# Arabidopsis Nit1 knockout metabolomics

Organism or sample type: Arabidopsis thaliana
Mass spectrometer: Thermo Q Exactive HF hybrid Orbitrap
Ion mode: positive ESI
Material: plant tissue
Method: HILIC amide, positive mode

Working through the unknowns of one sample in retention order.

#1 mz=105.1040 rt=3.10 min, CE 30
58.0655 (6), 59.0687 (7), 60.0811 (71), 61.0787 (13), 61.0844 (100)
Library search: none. No confident formula. Fragments with one fitting formula: 60.0811 C3H10N+, 58.0655 C3H8N+. The spectrum may be mixed.

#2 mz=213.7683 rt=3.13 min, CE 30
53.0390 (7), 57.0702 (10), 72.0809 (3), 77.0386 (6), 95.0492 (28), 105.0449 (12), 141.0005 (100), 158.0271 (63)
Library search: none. No confident formula. The spectrum may be mixed.

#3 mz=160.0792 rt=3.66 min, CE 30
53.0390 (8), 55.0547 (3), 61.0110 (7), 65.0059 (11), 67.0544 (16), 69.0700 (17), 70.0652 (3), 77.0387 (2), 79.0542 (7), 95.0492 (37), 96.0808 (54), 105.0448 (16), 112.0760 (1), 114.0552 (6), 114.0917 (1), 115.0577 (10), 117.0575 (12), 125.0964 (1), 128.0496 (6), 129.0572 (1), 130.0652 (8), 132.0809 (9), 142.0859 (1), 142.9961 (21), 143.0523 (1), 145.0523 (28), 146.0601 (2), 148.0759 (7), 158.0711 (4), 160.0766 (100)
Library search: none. No confident formula. Fragments with one fitting formula: 96.0808 C6H10N+, 70.0652 C4H8N+, 69.0700 C5H9+, 67.0544 C5H7+, 55.0547 C4H7+, 53.0390 C4H5+. The spectrum may be mixed.

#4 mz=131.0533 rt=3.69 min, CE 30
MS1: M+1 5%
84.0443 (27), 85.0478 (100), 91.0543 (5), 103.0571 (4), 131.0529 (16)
Ion formula C5H8NO3+; adduct and structure open. The selected precursor is its M+1 isotope peak.

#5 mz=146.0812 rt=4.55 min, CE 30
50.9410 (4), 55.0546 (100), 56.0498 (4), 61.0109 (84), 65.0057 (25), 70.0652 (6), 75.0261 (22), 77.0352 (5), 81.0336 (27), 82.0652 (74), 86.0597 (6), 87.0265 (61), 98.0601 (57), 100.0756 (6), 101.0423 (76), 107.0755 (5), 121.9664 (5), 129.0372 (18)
[M+H]+ of C6H11NO3; a weak lead is N-Isobutyrylglycine, CC(C)C(=O)NCC(=O)O or something close to it. The spectrum may be mixed.

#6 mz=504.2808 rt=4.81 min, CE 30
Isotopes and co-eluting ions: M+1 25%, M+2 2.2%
86.0602 (4), 99.0806 (3), 111.0441 (2), 116.1071 (5, C6H14NO+), 127.0391 (2), 214.1803 (100, C12H24NO2+), 226.1437 (8, C12H20NO3+), 244.1544 (33, C12H22NO4+), 342.2277 (18, C18H32NO5+), 376.2333 (13, C18H34NO7+), 406.2070 (6, C18H32NO9+ loss of C6H10O), 504.2804 (8, C24H42NO10+ (precursor))
Best ion formula, uncertain: C24H42NO10+. Estimated probability 0.75.

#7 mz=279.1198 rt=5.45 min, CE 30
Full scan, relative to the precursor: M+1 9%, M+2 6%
56.0498 (9, C3H6N+), 61.0109 (2, C2H5S+), 82.0654 (3, C5H8N+), 87.0264 (4, C4H7S+), 102.0548 (2), 103.0577 (6, C5H11S+), 104.0529 (26, C4H10NS+), 120.0808 (2, C8H10N+), 130.0683 (4, C6H12NS+), 131.0526 (48, C6H11OS+), 133.0318 (25, C5H9O2S+), 147.0952 (2, C6H15N2S+), 149.0237 (2), 150.0585 (16, C5H12NO2S+), 231.1164 (2, C10H19N2O2S+ loss of CH4S), 261.1110 (2), 279.1198 (100, C11H23N2O2S2+ (precursor))
Best ion formula, uncertain: C11H23N2O2S2+. Estimated probability 0.70.
Ranked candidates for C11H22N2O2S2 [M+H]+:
  CSCCC(N)C(=O)NC(CCSC)C(C)=O 24%
  something else 76%

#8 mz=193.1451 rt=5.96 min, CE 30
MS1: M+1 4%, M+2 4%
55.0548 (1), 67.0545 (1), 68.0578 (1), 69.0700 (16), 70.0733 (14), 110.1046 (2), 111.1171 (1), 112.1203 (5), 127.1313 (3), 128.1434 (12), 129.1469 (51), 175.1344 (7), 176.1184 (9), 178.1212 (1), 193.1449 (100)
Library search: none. No confident formula. Losses from the precursor: NH3 to 176.1184, H2O to 175.1344. Fragments with one fitting formula: 128.1434 C8H18N+.

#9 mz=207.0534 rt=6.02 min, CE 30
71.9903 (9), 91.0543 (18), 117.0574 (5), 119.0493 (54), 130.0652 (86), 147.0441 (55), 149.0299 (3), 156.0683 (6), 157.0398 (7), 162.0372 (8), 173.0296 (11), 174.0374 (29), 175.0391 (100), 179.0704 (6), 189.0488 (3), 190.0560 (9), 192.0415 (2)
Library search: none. No confident formula. Fragments with one fitting formula: 130.0652 C9H8N+, 91.0543 C7H7+. Often a marker: 130.0652 (indole methylene), 91.0543 (benzyl or tropylium); isomers are possible. The spectrum may be mixed.

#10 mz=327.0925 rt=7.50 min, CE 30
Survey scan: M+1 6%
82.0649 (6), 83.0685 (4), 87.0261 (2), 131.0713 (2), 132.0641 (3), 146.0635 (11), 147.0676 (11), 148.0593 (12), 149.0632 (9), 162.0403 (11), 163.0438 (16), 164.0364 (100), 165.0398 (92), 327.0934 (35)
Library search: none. No confident formula. Losses from the precursor: C6H10O5 to 165.0398. Fragments with one fitting formula: 82.0649 C5H8N+.

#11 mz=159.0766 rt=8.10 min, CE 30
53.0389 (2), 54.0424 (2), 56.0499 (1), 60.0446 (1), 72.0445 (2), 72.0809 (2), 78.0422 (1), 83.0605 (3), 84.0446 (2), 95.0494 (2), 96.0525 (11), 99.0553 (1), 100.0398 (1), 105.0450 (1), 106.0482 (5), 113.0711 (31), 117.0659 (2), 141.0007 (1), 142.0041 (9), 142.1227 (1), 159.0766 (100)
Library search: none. No confident formula. Losses from the precursor: CH2O2 to 113.0711. Fragments with one fitting formula: 117.0659 C4H9N2O2+, 113.0711 C5H9N2O+, 95.0494 C6H7O+, 84.0446 C4H6NO+, 83.0605 C4H7N2+, 72.0809 C4H10N+, 72.0445 C3H6NO+, 53.0389 C4H5+.

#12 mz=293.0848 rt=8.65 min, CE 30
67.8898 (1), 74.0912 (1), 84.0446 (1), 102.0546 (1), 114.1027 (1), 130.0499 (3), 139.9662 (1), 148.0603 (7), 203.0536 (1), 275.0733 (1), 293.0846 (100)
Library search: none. No confident formula. Losses from the precursor: H2O to 275.0733. Fragments with one fitting formula: 148.0603 C5H10NO4+, 130.0499 C5H8NO3+, 114.1027 C5H12N3+, 84.0446 C4H6NO+. Often a marker: 84.0446 (glutamate or glutamine fragment); isomers are possible.

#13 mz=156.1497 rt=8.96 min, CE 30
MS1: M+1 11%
58.0655 (3), 72.0809 (73, C4H10N+ loss of C4H8N2), 82.0652 (4), 84.0809 (7, C5H10N+ loss of C3H8N2), 85.0761 (100, C4H9N2+ loss of C4H9N), 95.0606 (3), 110.0714 (65), 111.0918 (45, C6H11N2+ loss of C2H7N), 128.0704 (4), 156.1497 (71, C8H18N3+ (precursor))
Best ion formula, uncertain: C8H18N3+. Estimated probability 0.70.

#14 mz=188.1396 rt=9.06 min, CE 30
58.0654 (3), 65.0059 (3), 72.0447 (3), 72.0809 (100, C4H10N+), 79.0543 (7, C6H7+), 83.0854 (3), 89.1073 (3), 90.0551 (6, C3H8NO2+ loss of C5H10N2), 97.1013 (5, C7H13+ loss of CH5N3O2), 99.0552 (7, C4H7N2O+ loss of C4H11NO), 100.0759 (3), 107.0858 (9), 111.0919 (10, C6H11N2+ loss of C2H7NO2), 114.0916 (6, C6H12NO+ loss of C2H6N2O), 117.0660 (65, C4H9N2O2+ loss of C4H9N), 124.1121 (15), 125.0965 (8), 129.1022 (6, C6H13N2O+ loss of C2H5NO), 135.0810 (6), 142.0325 (3), 142.1227 (5), 153.0911 (4), 154.0977 (4, C7H12N3O+ loss of CH6O), 170.1176 (25), 171.1128 (46, C8H15N2O2+ loss of NH3), 171.1490 (14), 188.1398 (48, C8H18N3O2+ (precursor))
Likely formula C8H17N3O2 ([M+H]+, ion C8H18N3O2+). Estimated probability 0.90. The spectrum may be mixed.

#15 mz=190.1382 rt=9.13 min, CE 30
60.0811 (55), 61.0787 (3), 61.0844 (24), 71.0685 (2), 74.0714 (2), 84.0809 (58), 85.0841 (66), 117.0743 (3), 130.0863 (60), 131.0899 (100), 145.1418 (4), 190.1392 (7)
Ion formula C7H17N4O2+; adduct and structure open. The selected precursor is its M+1 isotope peak. The spectrum may be mixed.
